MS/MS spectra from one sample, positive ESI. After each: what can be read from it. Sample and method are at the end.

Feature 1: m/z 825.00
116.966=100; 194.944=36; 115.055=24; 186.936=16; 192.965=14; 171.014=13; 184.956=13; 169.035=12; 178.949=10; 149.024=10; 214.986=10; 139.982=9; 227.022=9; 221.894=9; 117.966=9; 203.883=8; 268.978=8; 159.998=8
Low-mass fragments fit 115.055 C9H7+. tR 28 s.

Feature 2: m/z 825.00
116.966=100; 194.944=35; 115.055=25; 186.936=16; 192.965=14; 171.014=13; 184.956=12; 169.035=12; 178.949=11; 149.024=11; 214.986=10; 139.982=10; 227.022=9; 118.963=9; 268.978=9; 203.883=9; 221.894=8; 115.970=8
Low-mass fragments fit 115.055 C9H7+. tR 29 s.

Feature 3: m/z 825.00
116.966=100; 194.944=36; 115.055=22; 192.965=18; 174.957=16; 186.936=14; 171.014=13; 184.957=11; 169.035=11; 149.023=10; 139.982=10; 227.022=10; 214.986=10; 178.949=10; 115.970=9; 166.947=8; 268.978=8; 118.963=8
Low-mass fragments fit 115.055 C9H7+. tR 30 s.

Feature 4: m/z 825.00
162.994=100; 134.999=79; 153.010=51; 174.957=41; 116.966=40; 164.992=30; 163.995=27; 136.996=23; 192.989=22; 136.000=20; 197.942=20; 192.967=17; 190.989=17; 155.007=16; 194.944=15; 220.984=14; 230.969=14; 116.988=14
Unknown. tR 31 s.

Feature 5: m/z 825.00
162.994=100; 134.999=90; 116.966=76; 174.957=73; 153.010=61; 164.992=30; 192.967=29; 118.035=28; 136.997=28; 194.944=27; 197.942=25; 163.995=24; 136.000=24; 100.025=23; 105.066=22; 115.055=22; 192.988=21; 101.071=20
Low-mass fragments fit 115.055 C9H7+, 105.066 C3H9N2O2+, 101.071 C4H9N2O+. tR 32 s.

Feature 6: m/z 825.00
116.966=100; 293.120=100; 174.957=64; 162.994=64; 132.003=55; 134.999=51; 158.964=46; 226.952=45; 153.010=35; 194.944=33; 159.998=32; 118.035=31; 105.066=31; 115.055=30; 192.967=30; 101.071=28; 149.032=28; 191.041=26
Low-mass fragments fit 115.055 C9H7+, 105.066 C3H9N2O2+, 101.071 C4H9N2O+. tR 32 s.

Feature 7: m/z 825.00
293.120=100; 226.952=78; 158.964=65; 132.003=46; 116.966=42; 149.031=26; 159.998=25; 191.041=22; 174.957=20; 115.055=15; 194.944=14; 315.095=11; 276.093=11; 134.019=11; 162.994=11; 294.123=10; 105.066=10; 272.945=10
Low-mass fragments fit 115.055 C9H7+, 105.066 C3H9N2O2+. tR 32 s.

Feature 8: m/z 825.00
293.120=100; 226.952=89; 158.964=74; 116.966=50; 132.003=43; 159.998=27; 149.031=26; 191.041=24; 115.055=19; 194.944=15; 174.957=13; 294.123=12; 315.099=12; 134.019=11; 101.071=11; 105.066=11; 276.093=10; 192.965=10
Low-mass fragments fit 115.055 C9H7+, 105.066 C3H9N2O2+, 101.071 C4H9N2O+. tR 33 s.

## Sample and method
Mass spectrometer: Q Exactive HF
Study design: A mixture of natural product standards was analysed with three acquisition modes: data-dependent MS/MS, data-independent (SWATH) and all-ion fragmentation. The design compares acquisition methods with triplicate injections.
Preparation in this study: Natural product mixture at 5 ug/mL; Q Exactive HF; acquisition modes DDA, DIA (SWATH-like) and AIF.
Run details: method: all-ion fragmentation (AIF), Q Exactive HF; material: mixture of natural product standards; dose: 5 ug/mL; run type: standard
Data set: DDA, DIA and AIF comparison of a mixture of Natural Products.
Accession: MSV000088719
